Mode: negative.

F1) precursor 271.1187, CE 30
271.121 : 414 "C13H19O6- (precursor)"
98.071 : 208
97.065 : 217 "C6H9O-"
93.941 : 191
87.009 : 243 "C3H3O3-"
59.014 : 1000 "C2H3O2-"
What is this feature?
Tentative composition C13H19O6-. (p = 0.88) The spectrum may be mixed. Eluted at 0.8 min.

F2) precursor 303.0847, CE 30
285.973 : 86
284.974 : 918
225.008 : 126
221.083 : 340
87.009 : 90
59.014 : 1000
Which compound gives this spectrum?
Unknown. The spectrum may be mixed. Eluted at 0.8 min.

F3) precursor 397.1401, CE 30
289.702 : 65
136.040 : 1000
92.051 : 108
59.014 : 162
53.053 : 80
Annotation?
Tentative formulas, best first: C21H21N2O6- (score 0.88, explains 76%). Top candidate: [M-H]- of C21H22N2O6. Under C21H21N2O6-: peaks explained: 136.040 C7H6NO2-, 92.051 C6H6N-, 59.014 C2H3O2-. The spectrum may be mixed. Eluted at 0.8 min.

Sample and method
Organism: Caenorhabditis elegans
MS platform: Thermo Orbitrap ID-X Tribrid
Sample metadata: time: day 1 adult; material: whole worms (day 1 adults); genotype: osm-8(dr170) ptr-23(dr180) double mutant; method: negative mode lipidomics, C18; medium: NGM plates with OP50, 51 mM NaCl; sample source: C.Elegans tissue
Title: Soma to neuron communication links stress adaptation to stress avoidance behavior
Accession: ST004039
